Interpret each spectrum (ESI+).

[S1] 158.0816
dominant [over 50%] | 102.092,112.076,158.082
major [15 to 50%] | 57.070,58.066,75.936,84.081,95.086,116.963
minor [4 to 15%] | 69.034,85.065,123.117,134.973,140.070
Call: Likely formula C7H11NO3 ([M+H]+, ion C7H12NO3+). The spectrum may be mixed. Retention time: 25.6 min. Collision energy 40.
Fragment ions: 57.070 C4H9+ | 58.066 C3H8N+ | 69.034 C4H5O+ loss of C3H7NO2 | 84.081 C5H10N+ loss of C2H2O3 | 85.065 C5H9O+ loss of C2H3NO2 | 102.092 C5H12NO+ loss of C2O2 | 112.076 C6H10NO+ loss of CH2O2 | 140.070 C7H10NO2+ loss of H2O | 158.082 precursor

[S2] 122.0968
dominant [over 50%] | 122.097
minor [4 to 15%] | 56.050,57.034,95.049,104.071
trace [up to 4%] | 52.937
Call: Best ion formula, uncertain: C8H12N+. The spectrum may be mixed. Retention time: 25.6 min. Collision energy 40.

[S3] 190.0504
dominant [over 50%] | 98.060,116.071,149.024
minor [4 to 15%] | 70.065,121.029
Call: Best ion formula, uncertain: C10H8NO3+. The spectrum may be mixed. Retention time: 25.6 min. Collision energy 40.

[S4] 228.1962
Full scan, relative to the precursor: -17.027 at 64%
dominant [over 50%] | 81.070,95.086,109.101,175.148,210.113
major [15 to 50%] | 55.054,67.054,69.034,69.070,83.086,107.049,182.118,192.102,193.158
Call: The ion is C13H26NO2+. Retention time: 25.6 min. Collision energy 40.
Fragment ions: 55.054 C4H7+ | 67.054 C5H7+ | 69.034 C4H5O+ | 69.070 C5H9+ | 81.070 C6H9+ | 83.086 C6H11+ | 95.086 C7H11+ | 107.049 C7H7O+ | 109.101 C8H13+ | 175.148 C13H19+ loss of 2 H2O + NH3

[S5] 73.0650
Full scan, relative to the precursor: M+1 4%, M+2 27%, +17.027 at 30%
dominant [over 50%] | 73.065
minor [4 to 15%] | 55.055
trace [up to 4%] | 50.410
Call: Likely formula C4H8O ([M+H]+, ion C4H9O+). A better scan would help confirm this. Retention time: 25.6 min. Collision energy 40.
Candidates for C4H8O [M+H]+, with the chance of each: 2-methylpropanal, CC(C)C=O: 0.26 | Butanone, CCC(C)=O: 0.14 | Butanal, CCCC=O: 0.13 | other: 0.47
Fragment ions: 55.055 C4H7+ loss of H2O | 73.065 precursor

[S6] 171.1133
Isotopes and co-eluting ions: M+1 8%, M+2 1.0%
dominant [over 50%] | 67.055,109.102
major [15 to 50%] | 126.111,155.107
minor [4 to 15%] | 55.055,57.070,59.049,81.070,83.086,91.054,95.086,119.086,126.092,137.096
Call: The ion is C8H15N2O2+. Retention time: 25.6 min. Collision energy 40.

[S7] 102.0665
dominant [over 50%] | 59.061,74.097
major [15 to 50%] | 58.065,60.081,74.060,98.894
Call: Likely formula C3H7N3O ([M+H]+, ion C3H8N3O+). The spectrum may be mixed. Retention time: 25.6 min. Collision energy 40.

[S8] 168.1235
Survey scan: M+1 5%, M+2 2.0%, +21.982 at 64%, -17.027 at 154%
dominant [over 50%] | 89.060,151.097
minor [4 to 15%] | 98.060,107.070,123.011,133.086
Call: Tentatively Triethylene glycol, OCCOCCOCCO or a related isomer (C6H14O4, [M+NH4]+). Retention time: 25.6 min. Collision energy 40.
Candidates for C6H14O4 [M+NH4]+, with the chance of each: Triethylene glycol, OCCOCCOCCO: 0.49 | other: 0.51
Fragment ions: 89.060 C4H9O2+ loss of C2H9NO2 | 107.070 C4H11O3+ loss of C2H7NO | 133.086 C6H13O3+ loss of H2O + NH3 | 151.097 C6H15O4+ loss of NH3

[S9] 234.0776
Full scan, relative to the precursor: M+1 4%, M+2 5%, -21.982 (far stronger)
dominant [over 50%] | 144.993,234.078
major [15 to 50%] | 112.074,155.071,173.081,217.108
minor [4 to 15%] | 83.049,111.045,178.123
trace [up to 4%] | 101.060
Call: Likely formula C7H17NO4S ([M+Na]+, ion C7H17NNaO4S+). Class: Organic sulfonic acids and derivatives. Retention time: 25.6 min. Collision energy 40.
Candidates for C7H17NO4S [M+Na]+, with the chance of each: C[N+](C)(CCO)CCCS(=O)(=O)[O-]: 0.35 | other: 0.65
Fragment ions: 83.049 C5H7O+ | 101.060 C5H9O2+ | 111.045 C6H7O2+ | 112.074 C4H11NNaO+ | 144.993 C3H6NaO3S+ loss of C4H11NO | 234.078 precursor

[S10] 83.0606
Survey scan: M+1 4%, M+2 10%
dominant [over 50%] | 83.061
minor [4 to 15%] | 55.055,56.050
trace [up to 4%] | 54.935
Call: The ion is C4H7N2+. A better scan would help confirm this. Retention time: 25.6 min. Collision energy 40.

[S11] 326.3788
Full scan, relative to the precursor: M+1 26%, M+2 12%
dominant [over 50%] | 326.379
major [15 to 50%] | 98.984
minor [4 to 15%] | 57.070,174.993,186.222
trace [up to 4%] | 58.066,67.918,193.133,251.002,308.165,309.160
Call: The ion is C22H48N+. Retention time: 25.6 min. Collision energy 40.

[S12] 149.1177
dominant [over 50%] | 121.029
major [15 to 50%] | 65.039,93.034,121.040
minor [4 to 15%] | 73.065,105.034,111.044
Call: Best ion formula, uncertain: C7H17O3+. The spectrum may be mixed. Retention time: 25.6 min. Collision energy 40.

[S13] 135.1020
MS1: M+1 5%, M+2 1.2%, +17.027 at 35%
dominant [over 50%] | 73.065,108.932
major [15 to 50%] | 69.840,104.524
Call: The ion is C6H15O3+. A better scan would help confirm this. Some main peaks are unassigned, so the spectrum may be mixed. Retention time: 25.6 min. Collision energy 40.

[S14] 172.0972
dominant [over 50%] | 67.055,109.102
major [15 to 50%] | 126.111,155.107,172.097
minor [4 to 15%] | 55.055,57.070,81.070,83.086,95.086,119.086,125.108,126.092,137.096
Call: The ion is C8H14NO3+. The spectrum may be mixed. Retention time: 25.6 min. Collision energy 40.

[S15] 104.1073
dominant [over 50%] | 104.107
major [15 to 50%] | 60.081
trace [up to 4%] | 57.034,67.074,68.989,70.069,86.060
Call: [M]+ of C5H14NO; probably Choline, C[N+](C)(C)CCO or a near isomer. The spectrum may be mixed. Retention time: 25.6 min. Collision energy 40.
Candidates for C5H14NO [M]+, with the chance of each: Choline, C[N+](C)(C)CCO: 0.42 | other: 0.58
Fragment ions: 57.034 C3H5O+ loss of C2H9N | 60.081 C3H10N+ loss of C2H4O | 104.107 precursor

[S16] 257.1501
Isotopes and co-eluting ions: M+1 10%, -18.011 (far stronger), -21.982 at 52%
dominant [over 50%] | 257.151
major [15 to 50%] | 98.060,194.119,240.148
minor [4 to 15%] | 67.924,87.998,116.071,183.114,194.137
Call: Best ion formula, uncertain: C12H21N2O4+. A better scan would help confirm this. Retention time: 25.7 min. Collision energy 40.
Candidates for C12H20N2O4 [M+H]+, with the chance of each: 2-amino-6-(3-prop-2-ynoxypropanoylamino)hexanoic acid, C#CCOCCC(=O)NCCCCC(N)C(=O)O: 0.13 | other: 0.87
Fragment ions: 98.060 C5H8NO+ | 116.071 C5H10NO2+ | 183.114 C9H15N2O2+ loss of C3H6O2 | 194.119 C11H16NO2+ loss of CH5NO2 | 240.148 C12H20N2O3+• | 257.151 precursor

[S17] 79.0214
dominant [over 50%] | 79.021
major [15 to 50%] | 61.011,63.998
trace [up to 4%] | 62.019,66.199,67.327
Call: [M+H]+ of C2H6OS; probably Dimethyl sulfoxide, C[S+](C)[O-] or a near isomer. Retention time: 25.7 min. Collision energy 40.
Candidates for C2H6OS [M+H]+, with the chance of each: Dimethyl sulfoxide, C[S+](C)[O-]: 0.45 | other: 0.55
Fragment ions: 61.011 C2H5S+ loss of H2O | 79.021 precursor

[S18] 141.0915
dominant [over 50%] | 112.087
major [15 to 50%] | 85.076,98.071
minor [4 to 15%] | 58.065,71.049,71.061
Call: Likely formula C8H12O2 ([M+H]+, ion C8H13O2+). The spectrum may be mixed. Retention time: 25.7 min. Collision energy 40.

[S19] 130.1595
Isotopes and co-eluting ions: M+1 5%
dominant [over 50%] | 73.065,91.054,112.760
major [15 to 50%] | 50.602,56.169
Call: The ion is C8H20N+. A better scan would help confirm this. Some main peaks are unassigned, so the spectrum may be mixed. Retention time: 25.7 min. Collision energy 40.

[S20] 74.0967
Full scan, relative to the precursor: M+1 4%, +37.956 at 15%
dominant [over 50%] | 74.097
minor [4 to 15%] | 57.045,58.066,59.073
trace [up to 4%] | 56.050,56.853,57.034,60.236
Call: Likely formula C4H11N ([M+H]+, ion C4H12N+). Retention time: 25.7 min. Collision energy 40.

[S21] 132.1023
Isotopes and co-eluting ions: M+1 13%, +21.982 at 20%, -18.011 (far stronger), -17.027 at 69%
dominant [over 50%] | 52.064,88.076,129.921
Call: The ion is C6H14NO2+. Retention time: 25.7 min. Collision energy 40.

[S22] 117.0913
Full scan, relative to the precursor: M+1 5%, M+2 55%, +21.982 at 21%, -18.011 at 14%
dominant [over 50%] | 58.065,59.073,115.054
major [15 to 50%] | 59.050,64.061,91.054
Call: Best ion formula, uncertain: C6H13O2+. Possibly formed in the source. Some main peaks are unassigned, so the spectrum may be mixed. Retention time: 25.8 min. Collision energy 40.

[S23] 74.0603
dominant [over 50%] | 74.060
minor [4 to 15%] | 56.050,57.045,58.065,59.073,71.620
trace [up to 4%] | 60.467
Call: Likely formula C3H7NO ([M+H]+, ion C3H8NO+). The spectrum may be mixed. Retention time: 25.8 min. Collision energy 40.

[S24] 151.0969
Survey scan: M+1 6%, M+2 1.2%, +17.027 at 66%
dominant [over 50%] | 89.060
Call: Tentatively Triethylene glycol, OCCOCCOCCO or a related isomer (C6H14O4, [M+H]+). Retention time: 25.8 min. Collision energy 40.
Candidates for C6H14O4 [M+H]+, with the chance of each: Triethylene glycol, OCCOCCOCCO: 0.46 | other: 0.54
Fragment ions: 89.060 C4H9O2+ loss of C2H6O2

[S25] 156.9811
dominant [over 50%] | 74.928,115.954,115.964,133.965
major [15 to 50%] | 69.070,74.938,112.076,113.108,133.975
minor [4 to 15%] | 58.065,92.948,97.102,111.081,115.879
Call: No confident match or formula. The spectrum may be mixed. Retention time: 25.8 min. Collision energy 40.

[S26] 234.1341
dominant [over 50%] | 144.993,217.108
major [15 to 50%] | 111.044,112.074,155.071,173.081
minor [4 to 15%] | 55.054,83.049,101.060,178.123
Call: The ion is C10H20NO5+. The spectrum may be mixed. Retention time: 25.8 min. Collision energy 40.

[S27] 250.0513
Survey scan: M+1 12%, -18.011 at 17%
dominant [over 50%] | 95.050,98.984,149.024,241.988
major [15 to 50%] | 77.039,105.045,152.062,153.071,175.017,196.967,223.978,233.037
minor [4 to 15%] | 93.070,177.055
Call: Best ion formula, uncertain: C7H17KNO4S+. Another ion of the same compound would help confirm this. Retention time: 25.8 min. Collision energy 40.

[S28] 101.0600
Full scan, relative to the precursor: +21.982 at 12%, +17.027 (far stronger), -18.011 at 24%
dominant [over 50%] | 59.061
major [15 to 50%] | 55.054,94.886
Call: Likely formula C5H8O2 ([M+H]+, ion C5H9O2+). Retention time: 25.8 min. Collision energy 40.

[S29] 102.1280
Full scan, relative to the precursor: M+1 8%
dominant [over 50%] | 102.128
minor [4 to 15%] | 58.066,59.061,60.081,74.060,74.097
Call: Likely formula C6H15N ([M+H]+, ion C6H16N+). Class: Organonitrogen compounds. Retention time: 25.8 min. Collision energy 40.
Candidates for C6H15N [M+H]+, with the chance of each: Triethylamine, CCN(CC)CC: 0.41 | hexylamine, CCCCCCN: 0.14 | 1,3-Dimethylbutylamine, CC(C)CC(C)N: 0.08 | Diisopropylamine, CC(C)NC(C)C: 0.03 | other: 0.34
Fragment ions: 58.066 C3H8N+ loss of C3H8 | 60.081 C3H10N+ loss of C3H6 | 74.097 C4H12N+ loss of C2H4 | 102.128 precursor

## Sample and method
Instrument: Thermo Q Exactive HF-X Orbitrap
Run type: pooled QC
Method: positive ion data-dependent MS/MS
Sample metadata: chromatography: HILIC; SeQuant ZIC- pHILIC (150 x 2.1mm,5um); material: Blood (serum)
Study: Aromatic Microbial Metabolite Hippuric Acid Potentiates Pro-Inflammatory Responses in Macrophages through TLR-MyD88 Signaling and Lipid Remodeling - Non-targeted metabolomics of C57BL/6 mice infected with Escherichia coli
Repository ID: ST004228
